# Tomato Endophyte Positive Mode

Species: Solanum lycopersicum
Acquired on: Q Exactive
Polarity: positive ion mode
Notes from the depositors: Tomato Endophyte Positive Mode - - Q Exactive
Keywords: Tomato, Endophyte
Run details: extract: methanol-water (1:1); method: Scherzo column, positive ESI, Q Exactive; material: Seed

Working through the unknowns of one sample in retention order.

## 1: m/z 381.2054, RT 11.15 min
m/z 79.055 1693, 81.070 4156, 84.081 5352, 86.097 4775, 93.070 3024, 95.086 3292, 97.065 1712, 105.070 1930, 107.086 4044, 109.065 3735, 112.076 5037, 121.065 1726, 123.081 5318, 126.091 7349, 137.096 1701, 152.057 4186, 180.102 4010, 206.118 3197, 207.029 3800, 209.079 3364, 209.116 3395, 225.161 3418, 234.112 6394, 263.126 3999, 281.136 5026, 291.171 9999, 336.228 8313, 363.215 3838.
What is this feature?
Small ions: 137.096 C9H13O+, 126.091 C7H12NO+, 123.081 C8H11O+, 121.065 C8H9O+, 112.076 C6H10NO+, 109.065 C7H9O+, 107.086 C8H11+, 105.070 C8H9+, 97.065 C6H9O+, 95.086 C7H11+, 93.070 C7H9+, 86.097 C5H12N+, 84.081 C5H10N+, 81.070 C6H9+, 79.055 C6H7+. No confident formula. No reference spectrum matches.

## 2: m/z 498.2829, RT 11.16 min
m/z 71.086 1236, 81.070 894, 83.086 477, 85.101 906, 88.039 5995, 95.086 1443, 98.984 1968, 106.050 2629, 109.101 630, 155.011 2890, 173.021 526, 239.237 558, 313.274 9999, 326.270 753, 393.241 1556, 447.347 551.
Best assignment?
Tentatively the lipid LPS 16:0 (C22H44NO9P, [M+H]+).
Annotated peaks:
393.241 C19H38O6P+
326.270 C19H36NO3+
313.274 C19H37O3+
239.237 C16H31O+
173.021 C3H10O6P+
155.011 C3H8O5P+
109.101 C8H13+
106.050 C3H8NO3+
98.984 H4O4P+
95.086 C7H11+
88.039 C3H6NO2+
85.101 C6H13+
83.086 C6H11+
81.070 C6H9+
71.086 C5H11+

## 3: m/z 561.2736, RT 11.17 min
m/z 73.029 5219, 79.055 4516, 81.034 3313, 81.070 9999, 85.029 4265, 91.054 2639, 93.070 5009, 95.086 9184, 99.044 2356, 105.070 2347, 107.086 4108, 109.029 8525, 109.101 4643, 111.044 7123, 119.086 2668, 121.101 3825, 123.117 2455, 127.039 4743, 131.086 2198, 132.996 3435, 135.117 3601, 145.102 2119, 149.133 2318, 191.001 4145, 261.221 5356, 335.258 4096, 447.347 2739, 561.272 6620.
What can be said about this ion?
Best ion formula, uncertain: C27H45O10S+.
Annotated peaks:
561.272 C27H45O10S+ (precursor)
335.258 C21H35O3+
261.221 C18H29O+
191.001 C6H7O5S+
149.133 C11H17+
145.102 C11H13+
135.117 C10H15+
132.996 C4H5O3S+
131.086 C10H11+
127.039 C6H7O3+
123.117 C9H15+
121.101 C9H13+
119.086 C9H11+
111.044 C6H7O2+
109.101 C8H13+
109.029 C6H5O2+
107.086 C8H11+
105.070 C8H9+
99.044 C5H7O2+
95.086 C7H11+
93.070 C7H9+
91.054 C7H7+
85.029 C4H5O2+
81.070 C6H9+
81.034 C5H5O+
79.055 C6H7+
73.029 C3H5O2+

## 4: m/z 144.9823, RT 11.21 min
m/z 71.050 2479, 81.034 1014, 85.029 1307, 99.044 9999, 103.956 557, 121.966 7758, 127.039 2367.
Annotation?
Likely inorganic or metal-containing ion. A better scan would help confirm this.

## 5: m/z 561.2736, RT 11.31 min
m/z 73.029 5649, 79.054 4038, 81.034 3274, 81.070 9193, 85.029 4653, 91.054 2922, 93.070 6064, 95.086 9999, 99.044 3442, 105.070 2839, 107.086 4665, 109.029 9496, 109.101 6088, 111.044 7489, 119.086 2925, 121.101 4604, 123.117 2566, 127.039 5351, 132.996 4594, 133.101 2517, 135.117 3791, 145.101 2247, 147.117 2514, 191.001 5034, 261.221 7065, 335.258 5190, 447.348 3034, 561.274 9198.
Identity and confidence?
Best ion formula, uncertain: C27H45O10S+.
Annotated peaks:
561.274 C27H45O10S+ (precursor)
335.258 C21H35O3+
261.221 C18H29O+
191.001 C6H7O5S+
147.117 C11H15+
145.101 C11H13+
135.117 C10H15+
133.101 C10H13+
132.996 C4H5O3S+
127.039 C6H7O3+
123.117 C9H15+
121.101 C9H13+
119.086 C9H11+
111.044 C6H7O2+
109.101 C8H13+
109.029 C6H5O2+
107.086 C8H11+
105.070 C8H9+
99.044 C5H7O2+
95.086 C7H11+
93.070 C7H9+
91.054 C7H7+
85.029 C4H5O2+
81.070 C6H9+
81.034 C5H5O+
79.054 C6H7+
73.029 C3H5O2+

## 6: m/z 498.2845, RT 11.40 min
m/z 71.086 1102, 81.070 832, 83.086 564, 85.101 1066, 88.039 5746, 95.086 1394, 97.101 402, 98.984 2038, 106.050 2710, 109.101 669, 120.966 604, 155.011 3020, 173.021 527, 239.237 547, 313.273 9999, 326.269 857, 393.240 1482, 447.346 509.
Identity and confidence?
Tentatively the lipid LPS 16:0 (C22H44NO9P, [M+H]+).
Annotated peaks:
393.240 C19H38O6P+
326.269 C19H36NO3+
313.273 C19H37O3+
239.237 C16H31O+
173.021 C3H10O6P+
155.011 C3H8O5P+
109.101 C8H13+
106.050 C3H8NO3+
98.984 H4O4P+
97.101 C7H13+
95.086 C7H11+
88.039 C3H6NO2+
85.101 C6H13+
83.086 C6H11+
81.070 C6H9+
71.086 C5H11+

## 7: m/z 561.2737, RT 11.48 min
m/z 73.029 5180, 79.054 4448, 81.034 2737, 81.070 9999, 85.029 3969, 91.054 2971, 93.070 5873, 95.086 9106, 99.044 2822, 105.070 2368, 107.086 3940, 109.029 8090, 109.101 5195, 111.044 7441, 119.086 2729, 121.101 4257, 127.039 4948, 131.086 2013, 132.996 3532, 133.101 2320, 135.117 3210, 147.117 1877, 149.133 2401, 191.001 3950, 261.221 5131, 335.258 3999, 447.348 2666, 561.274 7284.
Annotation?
Best ion formula, uncertain: C27H45O10S+.
Annotated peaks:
561.274 C27H45O10S+ (precursor)
335.258 C21H35O3+
261.221 C18H29O+
191.001 C6H7O5S+
149.133 C11H17+
147.117 C11H15+
135.117 C10H15+
133.101 C10H13+
132.996 C4H5O3S+
131.086 C10H11+
127.039 C6H7O3+
121.101 C9H13+
119.086 C9H11+
111.044 C6H7O2+
109.101 C8H13+
109.029 C6H5O2+
107.086 C8H11+
105.070 C8H9+
99.044 C5H7O2+
95.086 C7H11+
93.070 C7H9+
91.054 C7H7+
85.029 C4H5O2+
81.070 C6H9+
81.034 C5H5O+
79.054 C6H7+
73.029 C3H5O2+

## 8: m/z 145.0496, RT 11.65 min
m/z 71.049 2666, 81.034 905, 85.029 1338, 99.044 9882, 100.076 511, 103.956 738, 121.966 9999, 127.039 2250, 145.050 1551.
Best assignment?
Ion formula C6H9O4+; adduct and structure open.
Annotated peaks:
145.050 C6H9O4+ (precursor)
127.039 C6H7O3+ (loss of H2O)
99.044 C5H7O2+ (loss of CH2O2)
85.029 C4H5O2+ (loss of C2H4O2)
81.034 C5H5O+ (loss of CH2O2 + H2O)
71.049 C4H7O+ (loss of C2H2O3)
